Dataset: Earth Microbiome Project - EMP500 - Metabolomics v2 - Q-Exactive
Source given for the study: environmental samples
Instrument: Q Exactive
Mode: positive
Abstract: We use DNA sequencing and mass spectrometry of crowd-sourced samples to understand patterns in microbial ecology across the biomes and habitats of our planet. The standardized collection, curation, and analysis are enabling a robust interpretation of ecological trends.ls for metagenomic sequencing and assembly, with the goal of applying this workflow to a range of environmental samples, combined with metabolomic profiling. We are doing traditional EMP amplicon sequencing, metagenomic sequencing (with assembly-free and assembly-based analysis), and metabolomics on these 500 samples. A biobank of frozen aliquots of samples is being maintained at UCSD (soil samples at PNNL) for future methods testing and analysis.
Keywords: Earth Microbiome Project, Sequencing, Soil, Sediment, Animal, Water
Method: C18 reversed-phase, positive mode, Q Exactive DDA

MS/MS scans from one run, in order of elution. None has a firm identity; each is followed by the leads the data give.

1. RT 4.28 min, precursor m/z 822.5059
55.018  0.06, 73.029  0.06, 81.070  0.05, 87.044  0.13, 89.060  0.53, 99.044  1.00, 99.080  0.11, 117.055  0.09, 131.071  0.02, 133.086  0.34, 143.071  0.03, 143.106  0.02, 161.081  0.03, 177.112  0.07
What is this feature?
Ion C37H76NO18+, likely [M+NH4]+ of C37H72O18; structure open. Estimated probability 0.90.
Peak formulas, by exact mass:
  m/z 177.112 C8H17O4+
  m/z 133.086 C6H13O3+
  m/z 117.055 C5H9O3+
  m/z 99.080 C6H11O+
  m/z 99.044 C5H7O2+
  m/z 89.060 C4H9O2+
  m/z 87.044 C4H7O2+
  m/z 81.070 C6H9+
  m/z 73.029 C3H5O2+
  m/z 55.018 C3H3O+

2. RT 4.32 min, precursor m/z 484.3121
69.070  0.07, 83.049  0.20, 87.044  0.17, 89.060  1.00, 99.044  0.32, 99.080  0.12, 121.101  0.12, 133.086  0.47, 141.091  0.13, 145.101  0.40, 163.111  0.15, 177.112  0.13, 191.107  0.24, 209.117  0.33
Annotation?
Ion C22H46NO10+, likely [M+NH4]+ of C22H42O10; structure open. Estimated probability 0.76.
Peak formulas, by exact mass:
  m/z 209.117 C12H17O3+
  m/z 191.107 C12H15O2+
  m/z 177.112 C8H17O4+
  m/z 163.111 C11H15O+
  m/z 145.101 C11H13+
  m/z 141.091 C8H13O2+
  m/z 133.086 C6H13O3+
  m/z 121.101 C9H13+
  m/z 99.080 C6H11O+
  m/z 99.044 C5H7O2+
  m/z 89.060 C4H9O2+
  m/z 87.044 C4H7O2+
  m/z 83.049 C5H7O+
  m/z 69.070 C5H9+

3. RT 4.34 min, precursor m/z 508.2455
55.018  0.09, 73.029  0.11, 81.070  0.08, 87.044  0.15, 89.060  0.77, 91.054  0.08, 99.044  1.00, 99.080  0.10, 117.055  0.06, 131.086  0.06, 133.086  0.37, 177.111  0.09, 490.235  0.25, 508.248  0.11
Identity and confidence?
Tentative formulas, best first: C26H39NO7P+ (92% of fragment height). Top candidate: [M+H]+ of C26H38NO7P. Assuming C26H39NO7P+: peaks explained: 490.235 C26H37NO6P+, 131.086 C10H11+, 117.055 C5H9O3+, 99.080 C6H11O+, 99.044 C5H7O2+, 91.054 C7H7+, 87.044 C4H7O2+, 81.070 C6H9+, 73.029 C3H5O2+, 55.018 C3H3O+. Mass differences fit H2O to 490.235.

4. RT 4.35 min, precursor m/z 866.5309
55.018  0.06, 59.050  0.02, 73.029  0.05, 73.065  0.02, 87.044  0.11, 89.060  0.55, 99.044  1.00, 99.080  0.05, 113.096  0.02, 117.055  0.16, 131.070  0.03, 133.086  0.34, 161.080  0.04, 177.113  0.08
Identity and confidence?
Ion C39H80NO19+, likely [M+NH4]+ of C39H76O19; structure open. Estimated probability 0.83.
Peak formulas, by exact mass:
  m/z 177.113 C8H17O4+
  m/z 133.086 C6H13O3+
  m/z 117.055 C5H9O3+
  m/z 99.080 C6H11O+
  m/z 99.044 C5H7O2+
  m/z 89.060 C4H9O2+
  m/z 87.044 C4H7O2+
  m/z 73.029 C3H5O2+
  m/z 55.018 C3H3O+

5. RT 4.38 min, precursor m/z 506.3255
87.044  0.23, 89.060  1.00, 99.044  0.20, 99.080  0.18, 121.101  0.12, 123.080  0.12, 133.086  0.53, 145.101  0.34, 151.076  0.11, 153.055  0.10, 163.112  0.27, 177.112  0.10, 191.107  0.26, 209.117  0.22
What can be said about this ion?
Ion formula probably C32H44NO4+. A better scan would help confirm this. Estimated probability 0.67.
Peak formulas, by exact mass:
  m/z 209.117 C12H17O3+
  m/z 191.107 C12H15O2+
  m/z 163.112 C11H15O+
  m/z 153.055 C8H9O3+
  m/z 151.076 C9H11O2+
  m/z 145.101 C11H13+
  m/z 123.080 C8H11O+
  m/z 121.101 C9H13+
  m/z 99.080 C6H11O+
  m/z 99.044 C5H7O2+
  m/z 87.044 C4H7O2+

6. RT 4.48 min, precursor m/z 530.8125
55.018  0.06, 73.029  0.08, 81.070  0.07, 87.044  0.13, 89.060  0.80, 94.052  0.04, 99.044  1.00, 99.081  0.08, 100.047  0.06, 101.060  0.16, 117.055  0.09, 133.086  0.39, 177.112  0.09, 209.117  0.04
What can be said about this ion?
By mass alone: 133.086 C6H13O3+, 117.055 C5H9O3+, 101.060 C5H9O2+, 99.081 C6H11O+, 99.044 C5H7O2+, 89.060 C4H9O2+, 87.044 C4H7O2+, 81.070 C6H9+, 73.029 C3H5O2+. Possible markers: 133.086 (polyethylene glycol unit), 89.060 (polyethylene glycol unit).

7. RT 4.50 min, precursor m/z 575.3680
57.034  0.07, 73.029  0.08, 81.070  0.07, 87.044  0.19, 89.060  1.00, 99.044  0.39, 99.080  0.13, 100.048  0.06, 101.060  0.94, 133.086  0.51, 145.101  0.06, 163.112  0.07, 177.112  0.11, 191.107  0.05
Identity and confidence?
Tentative formulas, best first: C32H51N2O7+ (94% of fragment height). By mass alone: 163.112 C11H15O+, 145.101 C11H13+, 133.086 C6H13O3+, 101.060 C5H9O2+, 99.080 C6H11O+, 99.044 C5H7O2+, 89.060 C4H9O2+, 87.044 C4H7O2+, 81.070 C6H9+, 73.029 C3H5O2+, 57.034 C3H5O+. Possible markers: 133.086 (polyethylene glycol unit), 89.060 (polyethylene glycol unit).

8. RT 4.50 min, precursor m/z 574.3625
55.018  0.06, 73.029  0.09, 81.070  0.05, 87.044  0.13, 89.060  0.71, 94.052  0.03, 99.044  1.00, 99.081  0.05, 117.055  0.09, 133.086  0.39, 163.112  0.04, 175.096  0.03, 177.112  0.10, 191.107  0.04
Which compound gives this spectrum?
By mass alone: 133.086 C6H13O3+, 117.055 C5H9O3+, 99.044 C5H7O2+, 89.060 C4H9O2+, 87.044 C4H7O2+, 81.070 C6H9+, 73.029 C3H5O2+, 55.018 C3H3O+. Possible markers: 133.086 (polyethylene glycol unit), 89.060 (polyethylene glycol unit).

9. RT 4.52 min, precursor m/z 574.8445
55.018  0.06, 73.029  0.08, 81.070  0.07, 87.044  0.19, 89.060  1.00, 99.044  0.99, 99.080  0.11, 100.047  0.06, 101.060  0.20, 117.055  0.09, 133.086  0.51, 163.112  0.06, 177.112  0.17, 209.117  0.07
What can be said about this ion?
By mass alone: 163.112 C11H15O+, 133.086 C6H13O3+, 117.055 C5H9O3+, 101.060 C5H9O2+, 99.080 C6H11O+, 99.044 C5H7O2+, 89.060 C4H9O2+, 87.044 C4H7O2+, 81.070 C6H9+, 73.029 C3H5O2+, 55.018 C3H3O+. Possible markers: 133.086 (polyethylene glycol unit), 89.060 (polyethylene glycol unit).

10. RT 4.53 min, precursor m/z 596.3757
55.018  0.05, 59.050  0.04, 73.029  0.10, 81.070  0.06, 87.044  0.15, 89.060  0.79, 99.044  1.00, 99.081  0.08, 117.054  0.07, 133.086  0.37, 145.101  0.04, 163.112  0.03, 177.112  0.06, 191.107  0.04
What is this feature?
By mass alone: 133.086 C6H13O3+, 117.054 C5H9O3+, 99.081 C6H11O+, 99.044 C5H7O2+, 89.060 C4H9O2+, 87.044 C4H7O2+, 81.070 C6H9+, 73.029 C3H5O2+. Possible markers: 133.086 (polyethylene glycol unit), 89.060 (polyethylene glycol unit).

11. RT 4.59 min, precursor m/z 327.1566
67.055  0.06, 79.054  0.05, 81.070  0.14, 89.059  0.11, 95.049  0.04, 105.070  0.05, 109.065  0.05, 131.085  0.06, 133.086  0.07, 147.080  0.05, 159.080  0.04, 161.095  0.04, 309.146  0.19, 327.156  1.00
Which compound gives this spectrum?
Ion formula probably C18H24NaO4+. Estimated probability 0.77.
Peak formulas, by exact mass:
  m/z 327.156 C18H24NaO4+ (precursor)
  m/z 309.146 C18H22NaO3+
  m/z 159.080 C11H11O+
  m/z 147.080 C10H11O+
  m/z 131.085 C10H11+
  m/z 109.065 C7H9O+
  m/z 105.070 C8H9+
  m/z 95.049 C6H7O+
  m/z 81.070 C6H9+
  m/z 79.054 C6H7+
  m/z 67.055 C5H7+

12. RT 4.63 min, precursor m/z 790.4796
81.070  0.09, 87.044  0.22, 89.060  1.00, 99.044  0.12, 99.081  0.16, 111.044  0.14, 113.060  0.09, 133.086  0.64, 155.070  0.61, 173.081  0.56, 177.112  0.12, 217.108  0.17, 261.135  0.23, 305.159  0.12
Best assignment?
By mass alone: 173.081 C8H13O4+, 155.070 C8H11O3+, 133.086 C6H13O3+, 113.060 C6H9O2+, 111.044 C6H7O2+, 99.081 C6H11O+, 99.044 C5H7O2+, 89.060 C4H9O2+, 87.044 C4H7O2+, 81.070 C6H9+. Possible markers: 133.086 (polyethylene glycol unit), 89.060 (polyethylene glycol unit).

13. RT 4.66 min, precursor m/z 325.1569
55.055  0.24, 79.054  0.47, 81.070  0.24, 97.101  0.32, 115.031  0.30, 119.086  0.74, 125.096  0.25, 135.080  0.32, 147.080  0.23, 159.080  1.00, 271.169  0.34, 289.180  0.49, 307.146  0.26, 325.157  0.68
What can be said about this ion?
Tentative formulas, best first: C18H26ClO3+ (100% of fragment height). Mass differences fit H2O to 307.146, HCl to 289.180. By mass alone: 135.080 C9H11O+, 125.096 C8H13O+, 119.086 C9H11+, 97.101 C7H13+, 81.070 C6H9+, 79.054 C6H7+, 55.055 C4H7+.

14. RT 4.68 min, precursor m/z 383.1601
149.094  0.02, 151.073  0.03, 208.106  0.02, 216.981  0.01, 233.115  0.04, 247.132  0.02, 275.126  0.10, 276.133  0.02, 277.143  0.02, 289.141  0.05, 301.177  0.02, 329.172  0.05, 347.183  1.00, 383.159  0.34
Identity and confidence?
Ion formula probably C18H29ClNaO5+. Estimated probability 0.85.
Peak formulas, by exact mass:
  m/z 383.159 C18H29ClNaO5+ (precursor)
  m/z 347.183 C18H28NaO5+
  m/z 289.141 C15H22NaO4+
  m/z 275.126 C14H20NaO4+

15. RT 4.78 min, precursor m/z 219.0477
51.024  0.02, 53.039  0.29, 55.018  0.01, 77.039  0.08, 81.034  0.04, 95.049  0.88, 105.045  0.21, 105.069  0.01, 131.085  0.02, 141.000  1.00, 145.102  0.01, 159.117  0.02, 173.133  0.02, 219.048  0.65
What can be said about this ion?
[M+H]+ of C12H10O2S, probably Diphenylsulfone, O=S(=O)(c1ccccc1)c1ccccc1. Estimated probability 0.90.
Candidates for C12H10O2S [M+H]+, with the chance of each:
  90% Diphenylsulfone, O=S(=O)(c1ccccc1)c1ccccc1
  10% something else
Peak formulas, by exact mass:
  m/z 219.048 C12H11O2S+ (precursor)
  m/z 141.000 C6H5O2S+
  m/z 95.049 C6H7O+
  m/z 77.039 C6H5+ phenyl
  m/z 53.039 C4H5+
